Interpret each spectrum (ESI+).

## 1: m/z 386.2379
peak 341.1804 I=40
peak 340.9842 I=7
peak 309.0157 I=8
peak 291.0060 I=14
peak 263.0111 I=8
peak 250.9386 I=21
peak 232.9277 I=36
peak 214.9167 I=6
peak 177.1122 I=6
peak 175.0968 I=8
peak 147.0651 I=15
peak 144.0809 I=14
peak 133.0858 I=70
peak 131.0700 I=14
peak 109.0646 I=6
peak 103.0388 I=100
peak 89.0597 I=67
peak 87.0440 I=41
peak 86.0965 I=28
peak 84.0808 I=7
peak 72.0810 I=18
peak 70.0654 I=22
Composition C16H36NO9+; not identified further. This scan alone may not settle the call. It comes off at 1.6 min.
Peak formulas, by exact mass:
- 341.1804 C14H29O9+ (loss of C2H7N)
- 177.1122 C8H17O4+
- 175.0968 C8H15O4+
- 147.0651 C6H11O4+
- 131.0700 C6H11O3+
- 109.0646 C7H9O+
- 103.0388 C4H7O3+
- 89.0597 C4H9O2+
- 87.0440 C4H7O2+

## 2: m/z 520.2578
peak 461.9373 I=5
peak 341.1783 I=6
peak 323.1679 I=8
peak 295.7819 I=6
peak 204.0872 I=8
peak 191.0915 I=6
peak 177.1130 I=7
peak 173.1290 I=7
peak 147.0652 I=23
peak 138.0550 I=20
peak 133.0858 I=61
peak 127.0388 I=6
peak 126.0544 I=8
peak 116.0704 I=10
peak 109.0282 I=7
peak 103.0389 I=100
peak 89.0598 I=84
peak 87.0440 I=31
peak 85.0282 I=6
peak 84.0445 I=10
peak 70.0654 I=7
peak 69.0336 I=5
Fragments with one fitting formula: 147.0652 C6H11O4+, 138.0550 C7H8NO2+, 127.0388 C6H7O3+, 116.0704 C5H10NO2+, 109.0282 C6H5O2+, 103.0389 C4H7O3+, 89.0598 C4H9O2+, 87.0440 C4H7O2+, 85.0282 C4H5O2+, 84.0445 C4H6NO+, 70.0654 C4H8N+, 69.0336 C4H5O+. Often a marker: 89.0598 (polyethylene glycol unit); isomers are possible. It comes off at 1.6 min.

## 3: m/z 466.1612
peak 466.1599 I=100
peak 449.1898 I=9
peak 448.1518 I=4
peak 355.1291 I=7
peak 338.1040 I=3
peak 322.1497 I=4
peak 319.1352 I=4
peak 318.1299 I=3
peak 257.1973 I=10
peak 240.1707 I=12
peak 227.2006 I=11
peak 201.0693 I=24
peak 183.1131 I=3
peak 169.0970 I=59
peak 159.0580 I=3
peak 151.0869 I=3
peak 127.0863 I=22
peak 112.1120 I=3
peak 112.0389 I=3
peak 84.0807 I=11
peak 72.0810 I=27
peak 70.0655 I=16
Fragments with one fitting formula: 169.0970 C8H13N2O2+, 112.0389 C5H6NO2+, 84.0807 C5H10N+, 72.0810 C4H10N+, 70.0655 C4H8N+. Often a marker: 84.0807 (lysine or pipecolate immonium), 70.0655 (proline immonium); isomers are possible. Formula candidates: C19H29N3NaO7S+, score 0.25. It comes off at 1.6 min.

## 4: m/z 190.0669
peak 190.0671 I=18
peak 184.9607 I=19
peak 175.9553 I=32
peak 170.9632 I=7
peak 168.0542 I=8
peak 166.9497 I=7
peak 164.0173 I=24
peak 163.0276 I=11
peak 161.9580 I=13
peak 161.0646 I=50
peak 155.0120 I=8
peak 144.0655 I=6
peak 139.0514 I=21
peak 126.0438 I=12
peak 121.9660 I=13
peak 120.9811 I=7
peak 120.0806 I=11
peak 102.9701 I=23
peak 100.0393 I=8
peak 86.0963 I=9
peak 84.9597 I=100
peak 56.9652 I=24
No confident match or formula. It comes off at 1.6 min.

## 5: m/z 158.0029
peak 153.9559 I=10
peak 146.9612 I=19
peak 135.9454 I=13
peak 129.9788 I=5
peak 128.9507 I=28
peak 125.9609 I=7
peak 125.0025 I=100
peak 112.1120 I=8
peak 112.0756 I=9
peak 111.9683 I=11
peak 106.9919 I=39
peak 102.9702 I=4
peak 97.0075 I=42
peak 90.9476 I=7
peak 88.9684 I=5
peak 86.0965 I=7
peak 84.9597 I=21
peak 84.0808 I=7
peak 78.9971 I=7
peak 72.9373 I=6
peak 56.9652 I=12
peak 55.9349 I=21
No annotation. It comes off at 1.6 min.

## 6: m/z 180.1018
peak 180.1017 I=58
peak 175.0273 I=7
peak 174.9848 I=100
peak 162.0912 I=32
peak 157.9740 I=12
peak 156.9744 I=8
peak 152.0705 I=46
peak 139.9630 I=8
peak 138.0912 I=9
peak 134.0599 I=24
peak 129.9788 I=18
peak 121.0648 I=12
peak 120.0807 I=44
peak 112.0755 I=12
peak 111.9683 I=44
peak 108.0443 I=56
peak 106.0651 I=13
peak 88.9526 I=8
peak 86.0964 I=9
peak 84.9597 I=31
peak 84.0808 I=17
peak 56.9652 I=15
C10H14NO2+; most likely C10H13NO2 as [M+H]+. No structure assigned. It comes off at 1.6 min.
Peak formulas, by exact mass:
- 180.1017 precursor
- 162.0912 C10H12NO+ (loss of H2O)
- 152.0705 C8H10NO2+ (loss of C2H4)
- 138.0912 C8H12NO+ (loss of C2H2O)
- 134.0599 C8H8NO+ (loss of C2H6O)
- 121.0648 C8H9O+ (loss of C2H5NO)
- 120.0807 C8H10N+ (loss of C2H4O2)
- 112.0755 C6H10NO+ (loss of C4H4O)
- 108.0443 C6H6NO+ (loss of C4H8O)
- 106.0651 C7H8N+ (loss of C3H6O2)
- 84.0808 C5H10N+ (loss of C5H4O2)

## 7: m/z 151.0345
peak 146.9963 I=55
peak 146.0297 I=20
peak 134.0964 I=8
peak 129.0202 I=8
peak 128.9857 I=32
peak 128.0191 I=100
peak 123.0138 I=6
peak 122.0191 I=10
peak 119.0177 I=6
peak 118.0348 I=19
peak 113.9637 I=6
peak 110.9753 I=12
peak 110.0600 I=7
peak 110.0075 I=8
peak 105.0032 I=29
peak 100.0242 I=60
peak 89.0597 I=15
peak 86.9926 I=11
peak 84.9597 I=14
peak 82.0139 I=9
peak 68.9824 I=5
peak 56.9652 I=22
Reads as magnesium adduct ion (MgC5H7N2O2+). This scan alone may not settle the call. It comes off at 1.6 min.

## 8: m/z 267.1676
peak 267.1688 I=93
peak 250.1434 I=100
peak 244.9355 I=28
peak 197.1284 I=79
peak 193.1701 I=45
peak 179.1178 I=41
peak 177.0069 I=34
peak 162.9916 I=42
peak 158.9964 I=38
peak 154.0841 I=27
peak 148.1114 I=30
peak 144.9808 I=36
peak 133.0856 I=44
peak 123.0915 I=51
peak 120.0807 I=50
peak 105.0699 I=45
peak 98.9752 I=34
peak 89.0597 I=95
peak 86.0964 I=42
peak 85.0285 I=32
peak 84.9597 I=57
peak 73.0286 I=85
Best ion formula, uncertain: C12H24N2NaO3+. Likely class: Carboxylic acids and derivatives. This scan alone may not settle the call. It comes off at 1.6 min.
Peak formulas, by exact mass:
- 267.1688 precursor
- 197.1284 C10H17N2O2+ (loss of C2H7NaO)
- 193.1701 C12H21N2+ (loss of H3NaO3)
- 179.1178 C10H15N2O+ (loss of C2H9NaO2)
- 154.0841 C6H13NNaO2+
- 148.1114 C10H14N+
- 123.0915 C7H11N2+
- 120.0807 C8H10N+
- 105.0699 C8H9+
- 86.0964 C5H12N+
- 85.0285 C4H5O2+
- 73.0286 C3H5O2+

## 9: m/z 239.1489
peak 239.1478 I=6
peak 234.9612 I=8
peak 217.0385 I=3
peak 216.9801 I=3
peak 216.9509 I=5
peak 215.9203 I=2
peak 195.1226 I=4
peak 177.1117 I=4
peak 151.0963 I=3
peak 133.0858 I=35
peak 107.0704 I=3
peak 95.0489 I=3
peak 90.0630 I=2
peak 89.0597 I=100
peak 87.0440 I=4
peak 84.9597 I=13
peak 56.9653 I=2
[M+H]+ of C10H22O6, probably pentaethylene glycol, OCCOCCOCCOCCOCCO. Likely class: Organooxygen compounds. It comes off at 1.6 min.
Peak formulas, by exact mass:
- 239.1478 precursor
- 195.1226 C8H19O5+ (loss of C2H4O)
- 89.0597 C4H9O2+ (piece *CCOCCO)
Structure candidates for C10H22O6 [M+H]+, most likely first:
- pentaethylene glycol, OCCOCCOCCOCCOCCO: 85%
- something else: 15%

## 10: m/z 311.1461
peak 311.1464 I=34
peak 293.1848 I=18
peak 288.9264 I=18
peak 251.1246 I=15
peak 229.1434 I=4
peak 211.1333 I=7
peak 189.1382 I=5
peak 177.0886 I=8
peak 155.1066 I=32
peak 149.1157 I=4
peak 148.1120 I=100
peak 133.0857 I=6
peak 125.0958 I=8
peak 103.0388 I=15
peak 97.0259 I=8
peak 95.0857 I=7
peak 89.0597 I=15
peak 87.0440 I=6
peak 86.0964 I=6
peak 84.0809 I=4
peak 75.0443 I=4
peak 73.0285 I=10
Best ion formula, uncertain: C14H24NaO6+. The call may need more than this one scan. Some main peaks are unassigned, so the spectrum may be mixed. It comes off at 1.6 min.

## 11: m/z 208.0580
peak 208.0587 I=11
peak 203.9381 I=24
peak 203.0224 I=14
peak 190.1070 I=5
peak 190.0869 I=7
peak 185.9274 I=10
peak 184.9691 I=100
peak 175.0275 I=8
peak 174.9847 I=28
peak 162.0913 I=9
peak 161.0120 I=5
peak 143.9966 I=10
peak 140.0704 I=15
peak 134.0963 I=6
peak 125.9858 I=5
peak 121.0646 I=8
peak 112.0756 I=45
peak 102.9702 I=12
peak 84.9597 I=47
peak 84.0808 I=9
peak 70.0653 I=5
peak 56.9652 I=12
Composition C8H11NNaO4+; not identified further. Another ion of the same compound would help confirm this. Some main peaks are unassigned, so the spectrum may be mixed. It comes off at 1.6 min.

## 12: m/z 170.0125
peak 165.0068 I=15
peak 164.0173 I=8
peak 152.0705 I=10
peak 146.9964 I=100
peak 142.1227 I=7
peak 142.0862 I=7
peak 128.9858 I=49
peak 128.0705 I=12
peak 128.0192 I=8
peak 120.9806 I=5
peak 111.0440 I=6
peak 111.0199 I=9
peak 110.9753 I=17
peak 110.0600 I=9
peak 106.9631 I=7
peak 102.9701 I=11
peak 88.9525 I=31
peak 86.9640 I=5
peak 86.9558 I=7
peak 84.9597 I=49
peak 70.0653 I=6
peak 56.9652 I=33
Reads as calcium adduct ion (CaC5H8NO3+). It comes off at 1.6 min.

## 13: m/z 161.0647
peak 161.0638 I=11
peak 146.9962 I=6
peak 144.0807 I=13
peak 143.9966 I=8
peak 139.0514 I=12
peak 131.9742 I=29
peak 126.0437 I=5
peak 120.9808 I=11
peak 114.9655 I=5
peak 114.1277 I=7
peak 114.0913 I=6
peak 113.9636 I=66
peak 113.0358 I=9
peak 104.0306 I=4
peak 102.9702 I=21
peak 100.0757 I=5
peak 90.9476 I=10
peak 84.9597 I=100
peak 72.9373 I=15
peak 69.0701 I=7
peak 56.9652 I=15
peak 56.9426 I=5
Fragments with one fitting formula: 69.0701 C5H9+. It comes off at 1.7 min.

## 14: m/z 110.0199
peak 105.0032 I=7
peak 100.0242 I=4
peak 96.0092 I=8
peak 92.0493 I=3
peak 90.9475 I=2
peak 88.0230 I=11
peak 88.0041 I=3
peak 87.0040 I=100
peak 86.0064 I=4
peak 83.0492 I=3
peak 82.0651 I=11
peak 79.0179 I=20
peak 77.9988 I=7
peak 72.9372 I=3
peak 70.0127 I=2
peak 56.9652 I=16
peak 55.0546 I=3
Reads as magnesium adduct ion (MgC2H4N3O+). This scan alone may not settle the call. It comes off at 1.7 min.

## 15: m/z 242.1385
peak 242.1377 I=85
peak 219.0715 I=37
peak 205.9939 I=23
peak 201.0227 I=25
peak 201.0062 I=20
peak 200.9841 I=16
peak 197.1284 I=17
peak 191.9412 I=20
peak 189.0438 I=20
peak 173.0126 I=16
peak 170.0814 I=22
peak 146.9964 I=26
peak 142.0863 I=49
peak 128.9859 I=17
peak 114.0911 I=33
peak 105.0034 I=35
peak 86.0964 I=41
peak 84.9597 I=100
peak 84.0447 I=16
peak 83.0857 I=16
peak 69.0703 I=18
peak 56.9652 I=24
Composition C12H20NO4+; not identified further. This scan alone may not settle the call. Some main peaks are unassigned, so the spectrum may be mixed. It comes off at 1.7 min.

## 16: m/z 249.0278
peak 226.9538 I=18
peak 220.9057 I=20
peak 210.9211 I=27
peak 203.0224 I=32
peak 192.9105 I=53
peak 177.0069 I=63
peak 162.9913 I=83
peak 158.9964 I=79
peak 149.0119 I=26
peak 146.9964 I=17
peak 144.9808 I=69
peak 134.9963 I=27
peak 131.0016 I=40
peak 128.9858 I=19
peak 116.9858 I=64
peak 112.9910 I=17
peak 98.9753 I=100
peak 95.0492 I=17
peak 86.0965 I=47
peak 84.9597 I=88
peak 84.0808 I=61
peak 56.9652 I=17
Reads as calcium adduct ion (CaC7H13O7+). It comes off at 1.7 min.

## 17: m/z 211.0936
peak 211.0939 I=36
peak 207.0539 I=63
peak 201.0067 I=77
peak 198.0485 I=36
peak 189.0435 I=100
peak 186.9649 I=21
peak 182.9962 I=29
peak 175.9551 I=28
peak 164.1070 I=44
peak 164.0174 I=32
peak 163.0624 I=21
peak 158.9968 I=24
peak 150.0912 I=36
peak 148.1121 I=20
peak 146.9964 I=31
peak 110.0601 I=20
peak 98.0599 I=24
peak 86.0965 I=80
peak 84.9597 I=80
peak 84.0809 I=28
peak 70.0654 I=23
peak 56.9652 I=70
No annotation. It comes off at 1.7 min.

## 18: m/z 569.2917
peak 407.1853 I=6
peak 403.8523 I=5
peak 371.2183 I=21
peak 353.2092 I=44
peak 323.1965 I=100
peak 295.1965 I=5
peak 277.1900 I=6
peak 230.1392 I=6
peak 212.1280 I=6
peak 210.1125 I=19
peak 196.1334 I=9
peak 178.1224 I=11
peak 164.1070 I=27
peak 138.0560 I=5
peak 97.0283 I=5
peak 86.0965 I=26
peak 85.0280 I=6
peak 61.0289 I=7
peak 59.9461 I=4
Fragments with one fitting formula: 164.1070 C10H14NO+, 86.0965 C5H12N+, 85.0280 C4H5O2+, 61.0289 C2H5O2+. Often a marker: 86.0965 (leucine or isoleucine immonium); isomers are possible. It comes off at 1.7 min.

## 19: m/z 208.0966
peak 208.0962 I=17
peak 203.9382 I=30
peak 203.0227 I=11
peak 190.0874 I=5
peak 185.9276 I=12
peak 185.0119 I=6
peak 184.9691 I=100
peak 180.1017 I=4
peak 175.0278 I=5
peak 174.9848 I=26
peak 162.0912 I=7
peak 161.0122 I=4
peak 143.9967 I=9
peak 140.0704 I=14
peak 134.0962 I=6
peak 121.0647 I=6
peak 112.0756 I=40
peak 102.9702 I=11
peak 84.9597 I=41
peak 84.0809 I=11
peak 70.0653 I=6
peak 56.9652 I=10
Best ion formula, uncertain: C11H14NO3+. Some main peaks are unassigned, so the spectrum may be mixed. It comes off at 1.7 min.

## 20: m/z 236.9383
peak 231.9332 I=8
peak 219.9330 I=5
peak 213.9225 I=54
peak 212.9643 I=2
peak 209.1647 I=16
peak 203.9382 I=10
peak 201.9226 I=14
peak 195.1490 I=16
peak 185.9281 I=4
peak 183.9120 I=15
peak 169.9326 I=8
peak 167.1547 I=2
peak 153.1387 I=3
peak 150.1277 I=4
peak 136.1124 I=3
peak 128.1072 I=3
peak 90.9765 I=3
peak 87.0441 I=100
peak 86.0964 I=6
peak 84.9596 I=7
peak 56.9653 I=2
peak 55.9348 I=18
Likely inorganic or metal-containing ion. It comes off at 1.7 min.

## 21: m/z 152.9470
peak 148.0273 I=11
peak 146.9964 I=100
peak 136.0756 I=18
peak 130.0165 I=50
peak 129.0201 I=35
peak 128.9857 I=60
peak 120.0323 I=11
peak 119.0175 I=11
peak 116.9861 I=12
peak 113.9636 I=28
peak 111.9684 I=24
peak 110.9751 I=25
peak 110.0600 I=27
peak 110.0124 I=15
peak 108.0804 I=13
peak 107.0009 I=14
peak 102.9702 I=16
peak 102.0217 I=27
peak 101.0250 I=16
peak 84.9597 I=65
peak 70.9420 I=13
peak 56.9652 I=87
Unassigned. It comes off at 1.7 min.

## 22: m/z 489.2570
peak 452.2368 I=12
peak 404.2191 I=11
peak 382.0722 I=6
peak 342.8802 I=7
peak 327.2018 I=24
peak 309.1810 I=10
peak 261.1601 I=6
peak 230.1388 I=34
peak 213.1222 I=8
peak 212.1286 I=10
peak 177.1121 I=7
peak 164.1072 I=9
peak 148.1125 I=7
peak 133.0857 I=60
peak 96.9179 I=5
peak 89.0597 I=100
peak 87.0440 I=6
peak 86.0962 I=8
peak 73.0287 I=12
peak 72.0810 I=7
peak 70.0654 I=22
Fragments with one fitting formula: 164.1072 C10H14NO+, 148.1125 C10H14N+, 89.0597 C4H9O2+, 87.0440 C4H7O2+, 86.0962 C5H12N+, 73.0287 C3H5O2+, 72.0810 C4H10N+, 70.0654 C4H8N+. Often a marker: 89.0597 (polyethylene glycol unit), 70.0654 (proline immonium); isomers are possible. Formula candidates: C24H38N2NaO7+, score 0.11. It comes off at 1.7 min.

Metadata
Organism or sample type: Homo sapiens
Mass spectrometer: Q Exactive
Study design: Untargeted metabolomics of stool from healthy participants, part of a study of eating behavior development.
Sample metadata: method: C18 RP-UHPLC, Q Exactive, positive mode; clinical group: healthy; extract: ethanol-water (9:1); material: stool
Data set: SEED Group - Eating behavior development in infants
Tags: Metabolomics
